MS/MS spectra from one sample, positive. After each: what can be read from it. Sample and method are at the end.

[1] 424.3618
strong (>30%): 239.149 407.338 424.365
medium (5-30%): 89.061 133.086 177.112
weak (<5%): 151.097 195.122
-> [M+NH4]+ of C22H46O6; probably Laureth-5, CCCCCCCCCCCCOCCOCCOCCOCCOCCO or a near isomer. Likely class: Organooxygen compounds. (p = 0.78). Retention time: 1.7 min.
Structure candidates for C22H46O6 [M+NH4]+, most likely first: 0.78 Laureth-5, CCCCCCCCCCCCOCCOCCOCCOCCOCCO | 0.04 CCCCCCCCCCC(C)OCCOCCOCCOCCOCCO | 0.18 other
Annotated peaks: 424.365 precursor | 407.338 C22H47O6+ loss of NH3 | 239.149 C10H23O6+ loss of C12H27N

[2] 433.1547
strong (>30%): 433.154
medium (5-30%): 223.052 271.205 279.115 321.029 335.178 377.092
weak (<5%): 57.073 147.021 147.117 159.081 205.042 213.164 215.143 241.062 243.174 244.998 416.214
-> Neutral losses: C4H8 to 377.092, H3PO4 to 335.178. Low-mass fragments fit 147.117 C11H15+. No formula scored well. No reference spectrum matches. Retention time: 2.0 min.

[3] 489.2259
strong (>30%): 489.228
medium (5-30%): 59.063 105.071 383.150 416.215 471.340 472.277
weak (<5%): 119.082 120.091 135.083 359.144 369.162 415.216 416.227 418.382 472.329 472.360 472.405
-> Low-mass fragments fit 119.082 C4H11N2O2+, 105.071 C8H9+. No formula scored well. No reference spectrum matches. Retention time: 1.4 min.

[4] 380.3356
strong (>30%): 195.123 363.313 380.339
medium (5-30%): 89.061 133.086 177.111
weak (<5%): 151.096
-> [M+NH4]+ of C20H42O5; probably 3,6,9,12-Tetraoxatetracosan-1-ol, CCCCCCCCCCCCOCCOCCOCCOCCO or a near isomer. Likely class: Organooxygen compounds. (p = 0.79). Retention time: 1.7 min.
Structure candidates for C20H42O5 [M+NH4]+, most likely first: 0.79 3,6,9,12-Tetraoxatetracosan-1-ol, CCCCCCCCCCCCOCCOCCOCCOCCO | 0.04 2-[2-[2-[2-(3-methylundecoxy)ethoxy]ethoxy]ethoxy]ethanol, CCCCCCCCC(C)CCOCCOCCOCCOCCO | 0.17 other
Annotated peaks: 380.339 precursor | 363.313 C20H43O5+ loss of NH3 | 195.123 C8H19O5+ loss of C12H27N

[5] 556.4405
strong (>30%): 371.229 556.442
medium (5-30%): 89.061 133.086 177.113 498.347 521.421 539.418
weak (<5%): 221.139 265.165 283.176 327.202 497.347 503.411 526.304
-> Tentatively Octaethylene glycol monododecyl ether, CCCCCCCCCCCCOCCOCCOCCOCCOCCOCCOCCOCCO or a related isomer (C28H58O9, [M+NH4]+). Likely class: Organooxygen compounds. (p = 0.60). Retention time: 1.5 min.
Structure candidates for C28H58O9 [M+NH4]+, most likely first: 0.60 Octaethylene glycol monododecyl ether, CCCCCCCCCCCCOCCOCCOCCOCCOCCOCCOCCOCCO | 0.03 CCCCCCCCCCC(C)OCCOCCOCCOCCOCCOCCOCCOCCO (in silico) | 0.37 other
Annotated peaks: 556.442 precursor | 539.418 C28H59O9+ loss of NH3 | 371.229 C16H35O9+ loss of C12H27N | 327.202 C14H31O8+ | 283.176 C12H27O7+ | 177.113 C8H17O4+ | 133.086 C6H13O3+

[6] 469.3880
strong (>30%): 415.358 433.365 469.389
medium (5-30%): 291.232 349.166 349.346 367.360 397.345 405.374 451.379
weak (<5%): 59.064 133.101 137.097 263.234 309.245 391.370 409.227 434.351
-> Neutral losses: H2O to 451.379, 3 H2O to 415.358. No formula scored well. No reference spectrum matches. Retention time: 1.4 min.

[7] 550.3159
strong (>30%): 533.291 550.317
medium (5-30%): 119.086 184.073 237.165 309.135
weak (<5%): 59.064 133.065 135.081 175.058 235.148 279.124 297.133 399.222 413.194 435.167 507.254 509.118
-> Neutral losses: NH3 to 533.291. Candidate ion formulas, none certain: C33H44NO6+, score 0.87. Assuming C33H44NO6+: main product ions: 533.291 C33H41O6+, 309.135 C16H21O6+, 297.133 C15H21O6+, 279.124 C15H19O5+, 237.165 C18H21+, 235.148 C18H19+, 133.065 C9H9O+, 119.086 C9H11+. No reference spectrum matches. Retention time: 1.7 min.

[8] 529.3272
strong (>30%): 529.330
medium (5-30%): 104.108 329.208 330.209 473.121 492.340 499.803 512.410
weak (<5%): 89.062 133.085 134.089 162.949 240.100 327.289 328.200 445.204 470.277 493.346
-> Low-mass fragments fit 104.108 C5H14NO+. Possible markers: 104.108 (choline). No formula scored well. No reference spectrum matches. Retention time: 1.9 min.

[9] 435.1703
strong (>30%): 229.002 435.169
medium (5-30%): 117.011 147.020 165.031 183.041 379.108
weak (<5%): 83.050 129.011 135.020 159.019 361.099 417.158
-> Best ion formula, uncertain: C19H33O7P2+. This scan alone may not settle the call. Retention time: 1.9 min.

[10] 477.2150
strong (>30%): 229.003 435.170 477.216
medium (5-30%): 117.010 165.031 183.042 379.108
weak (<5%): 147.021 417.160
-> Best ion formula, uncertain: C22H39O7P2+. Likely class: Benzene and substituted derivatives. (p = 0.74). Retention time: 1.7 min.
Annotated peaks: 477.216 precursor | 435.170 C19H33O7P2+ loss of C3H6 | 379.108 C15H25O7P2+ loss of C7H14 | 229.003 C5H11O6P2+ | 165.031 C5H10O4P+ | 147.021 C5H8O3P+

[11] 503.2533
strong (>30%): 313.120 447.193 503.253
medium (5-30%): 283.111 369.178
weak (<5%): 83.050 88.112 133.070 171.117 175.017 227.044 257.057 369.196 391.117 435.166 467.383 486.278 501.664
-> Neutral losses: C4H8 to 447.193. Low-mass fragments fit 171.117 C13H15+, 88.112 C5H14N+. No formula scored well. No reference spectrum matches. Retention time: 2.0 min.

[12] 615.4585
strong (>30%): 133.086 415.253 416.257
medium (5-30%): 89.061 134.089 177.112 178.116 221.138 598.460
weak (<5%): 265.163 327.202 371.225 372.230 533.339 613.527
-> Ion formula C36H64NaO6+; adduct and structure open. Another ion of the same compound would help confirm this. Retention time: 1.8 min.

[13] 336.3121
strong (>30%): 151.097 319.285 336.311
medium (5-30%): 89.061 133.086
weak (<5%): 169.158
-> [M+NH4]+ of C18H38O4; probably Triethylene Glycol Monododecyl Ether, CCCCCCCCCCCCOCCOCCOCCO or a near isomer. Likely class: Organooxygen compounds. (p = 0.80). Retention time: 1.8 min.
Structure candidates for C18H38O4 [M+NH4]+, most likely first: 0.80 Triethylene Glycol Monododecyl Ether, CCCCCCCCCCCCOCCOCCOCCO | 0.03 2-[2-[2-(10-methylundecoxy)ethoxy]ethoxy]ethanol, CC(C)CCCCCCCCCOCCOCCOCCO | 0.17 other
Annotated peaks: 336.311 precursor | 319.285 C18H39O4+ loss of NH3 | 151.097 C6H15O4+ loss of C12H27N

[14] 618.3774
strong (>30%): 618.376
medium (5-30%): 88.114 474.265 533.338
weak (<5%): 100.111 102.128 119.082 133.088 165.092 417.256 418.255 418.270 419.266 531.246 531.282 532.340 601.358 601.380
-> Low-mass fragments fit 119.082 C4H11N2O2+, 102.128 C6H16N+. No formula scored well. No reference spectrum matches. Retention time: 1.9 min.

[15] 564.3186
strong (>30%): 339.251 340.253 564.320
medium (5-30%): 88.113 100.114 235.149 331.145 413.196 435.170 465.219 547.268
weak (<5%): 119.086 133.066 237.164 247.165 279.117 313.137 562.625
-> Low-mass fragments fit 119.086 C9H11+, 88.113 C5H14N+. No formula scored well. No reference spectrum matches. Retention time: 1.8 min.

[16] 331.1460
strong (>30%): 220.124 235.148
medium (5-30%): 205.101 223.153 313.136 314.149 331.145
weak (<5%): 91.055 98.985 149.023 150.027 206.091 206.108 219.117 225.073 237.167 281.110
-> Candidate ion formulas, none certain: C18H23N2O2S+, score 0.11. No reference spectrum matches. Retention time: 1.8 min.

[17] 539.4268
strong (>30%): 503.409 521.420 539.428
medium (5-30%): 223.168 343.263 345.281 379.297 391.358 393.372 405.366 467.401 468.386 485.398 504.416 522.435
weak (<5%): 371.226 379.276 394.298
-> Best ion formula, uncertain: C32H59O6+. (p = 0.77). Retention time: 1.5 min.
Structure candidates for C32H58O6 [M+H]+, most likely first: 0.10 13,20-dioxodotriacontanedioic acid, O=C(O)CCCCCCCCCCCC(=O)CCCCCCC(=O)CCCCCCCCCCCC(=O)O | 0.90 other
Annotated peaks: 539.428 precursor | 521.420 C32H57O5+ loss of H2O | 504.416 C32H56O4+• | 503.409 C32H55O4+ loss of 2 H2O | 485.398 C32H53O3+ loss of 3 H2O | 393.372 C26H49O2+ loss of C6H10O4 | 391.358 C26H47O2+ loss of C6H12O4 | 223.168 C14H23O2+

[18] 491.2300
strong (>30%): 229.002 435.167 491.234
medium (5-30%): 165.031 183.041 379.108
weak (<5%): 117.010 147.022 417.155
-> Best ion formula, uncertain: C23H41O7P2+. Retention time: 1.7 min.

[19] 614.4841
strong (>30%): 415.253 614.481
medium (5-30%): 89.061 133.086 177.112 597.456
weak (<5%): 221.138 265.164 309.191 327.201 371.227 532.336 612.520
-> Ion C31H68NO10+, likely [M+NH4]+ of C31H64O10; structure open. (p = 0.85). Retention time: 1.8 min.
Structure candidates for C31H64O10 [M+NH4]+, most likely first: 0.05 CCCCCCCCCCCCCOCCOCCOCCOCCOCCOCCOCCOCCOCCO | 0.05 CCCCCCCC(CCCCC)OCCOCCOCCOCCOCCOCCOCCOCCOCCO | 0.03 CCCCCCCCCCCC(C)OCCOCCOCCOCCOCCOCCOCCOCCOCCO (in silico) | 0.87 other
Annotated peaks: 614.481 precursor | 597.456 C31H65O10+ loss of NH3 | 415.253 C18H39O10+ loss of C13H29N | 371.227 C16H35O9+ | 327.201 C14H31O8+ | 221.138 C10H21O5+ | 177.112 C8H17O4+ | 133.086 C6H13O3+

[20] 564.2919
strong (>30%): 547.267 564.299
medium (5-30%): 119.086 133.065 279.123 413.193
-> Neutral losses: NH3 to 547.267. Low-mass fragments fit 119.086 C9H11+. No formula scored well. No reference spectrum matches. Retention time: 1.5 min.

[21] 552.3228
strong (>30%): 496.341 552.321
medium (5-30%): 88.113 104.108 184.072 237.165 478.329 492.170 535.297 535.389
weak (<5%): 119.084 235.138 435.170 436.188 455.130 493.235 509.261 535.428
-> Neutral losses: NH3 to 535.297. Low-mass fragments fit 104.108 C5H14NO+, 88.113 C5H14N+. No formula scored well. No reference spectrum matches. Retention time: 1.9 min.

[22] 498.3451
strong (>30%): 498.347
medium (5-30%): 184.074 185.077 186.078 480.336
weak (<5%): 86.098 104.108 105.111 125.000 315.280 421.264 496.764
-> Best ion formula, uncertain: C24H51NO7P+. What was isolated is the M+2 isotope of that ion. Retention time: 1.5 min.

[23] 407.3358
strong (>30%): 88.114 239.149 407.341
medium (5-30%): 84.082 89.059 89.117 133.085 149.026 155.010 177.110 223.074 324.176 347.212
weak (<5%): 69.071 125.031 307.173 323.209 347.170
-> Ion C22H47O6+, likely [M+H]+ of C22H46O6; structure open. This scan alone may not settle the call. (p = 0.87). Retention time: 1.7 min.
Structure candidates for C22H46O6 [M+H]+, most likely first: 0.30 Laureth-5, CCCCCCCCCCCCOCCOCCOCCOCCOCCO | 0.04 CCCCCCCCCCC(C)OCCOCCOCCOCCOCCO | 0.04 CCCCCCCCCC(CC)OCCOCCOCCOCCOCCO | 0.03 CCCCCCCC(CCCC)OCCOCCOCCOCCOCCO | 0.03 CCCCCCCCC(CC)COCCOCCOCCOCCOCCO | 0.56 other
Annotated peaks: 407.341 precursor | 239.149 C10H23O6+ loss of C12H24

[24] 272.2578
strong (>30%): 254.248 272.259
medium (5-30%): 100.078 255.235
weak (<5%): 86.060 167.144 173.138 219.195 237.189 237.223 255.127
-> Best ion formula, uncertain: C16H34NO2+. This scan alone may not settle the call. (p = 0.71). Retention time: 1.9 min.
Annotated peaks: 272.259 precursor | 254.248 C16H32NO+ loss of H2O

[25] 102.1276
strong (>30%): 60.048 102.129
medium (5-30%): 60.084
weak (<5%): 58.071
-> Best ion formula, uncertain: C6H16N+. Retention time: 1.9 min.

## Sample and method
Source: Homo sapiens
Study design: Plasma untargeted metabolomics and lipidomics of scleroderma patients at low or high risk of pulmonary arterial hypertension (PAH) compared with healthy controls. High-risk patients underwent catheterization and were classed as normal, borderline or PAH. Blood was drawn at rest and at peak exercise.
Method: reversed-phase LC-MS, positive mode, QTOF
Clinical group: healthy control
Material: plasma
Treatment: peak exercise
Study: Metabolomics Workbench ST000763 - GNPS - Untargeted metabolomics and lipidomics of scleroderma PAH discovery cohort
